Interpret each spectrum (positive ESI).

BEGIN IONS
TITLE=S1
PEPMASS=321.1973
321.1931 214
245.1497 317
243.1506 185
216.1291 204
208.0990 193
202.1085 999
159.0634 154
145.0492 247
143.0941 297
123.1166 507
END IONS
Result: Precursor loses C6H6 to 243.1506. No formula scored well. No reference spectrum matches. Eluted at 13.5 min.

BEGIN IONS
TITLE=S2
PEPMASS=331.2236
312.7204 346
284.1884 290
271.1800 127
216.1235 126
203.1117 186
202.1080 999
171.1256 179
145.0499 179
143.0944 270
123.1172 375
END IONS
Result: Small ions: 123.1172 C9H15+. No formula scored well. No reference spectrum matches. Eluted at 13.5 min.

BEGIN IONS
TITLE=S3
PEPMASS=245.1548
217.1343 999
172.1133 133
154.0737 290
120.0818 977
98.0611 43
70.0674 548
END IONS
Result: Small ions: 172.1133 C12H14N+. No formula scored well. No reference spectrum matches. Eluted at 13.4 min.

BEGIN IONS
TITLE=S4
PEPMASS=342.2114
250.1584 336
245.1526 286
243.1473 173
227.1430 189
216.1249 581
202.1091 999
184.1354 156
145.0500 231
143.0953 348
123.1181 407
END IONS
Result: Small ions: 123.1181 C9H15+. No formula scored well. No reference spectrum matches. Eluted at 13.4 min.

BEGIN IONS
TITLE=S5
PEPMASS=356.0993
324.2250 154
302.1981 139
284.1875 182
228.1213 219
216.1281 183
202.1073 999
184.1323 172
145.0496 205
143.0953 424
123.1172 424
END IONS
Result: Small ions: 123.1172 C9H15+. No formula scored well. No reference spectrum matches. Eluted at 13.3 min.

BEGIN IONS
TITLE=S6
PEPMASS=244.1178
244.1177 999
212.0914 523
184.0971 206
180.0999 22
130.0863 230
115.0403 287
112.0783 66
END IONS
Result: Likely formula C11H17NO5 ([M+H]+, ion C11H18NO5+). Confidence 0.71. Eluted at 13.3 min.
Peak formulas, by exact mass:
244.1177 C11H18NO5+ precursor
212.0914 C10H14NO4+ (CH4O lost)
184.0971 C9H14NO3+ (C2H4O2 lost)
130.0863 C6H12NO2+
115.0403 C5H7O3+

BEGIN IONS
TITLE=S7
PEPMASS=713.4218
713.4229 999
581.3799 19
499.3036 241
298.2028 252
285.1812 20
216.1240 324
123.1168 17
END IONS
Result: Small ions: 123.1168 C9H15+. Candidate ion formulas, none certain: C36H61N2O12+ (score 0.11, explains 93%). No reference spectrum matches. Eluted at 13.3 min.

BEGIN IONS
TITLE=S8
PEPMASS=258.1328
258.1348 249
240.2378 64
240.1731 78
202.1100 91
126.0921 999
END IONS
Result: Precursor loses C5H8O4 to 126.0921. Candidate ion formulas, none certain: C12H20NO5+ (score 0.09, explains 37%). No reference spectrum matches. Eluted at 13.5 min.

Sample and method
MS platform: TripleTOF 5600
Method: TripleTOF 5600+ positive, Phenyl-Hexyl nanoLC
Treatment: 5.13 M NaCl
Run type: medium control
Material: culture medium
Project: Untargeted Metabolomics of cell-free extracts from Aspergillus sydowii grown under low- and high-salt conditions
Keywords: untargeted metabolomics, exometabolome, aspergillus
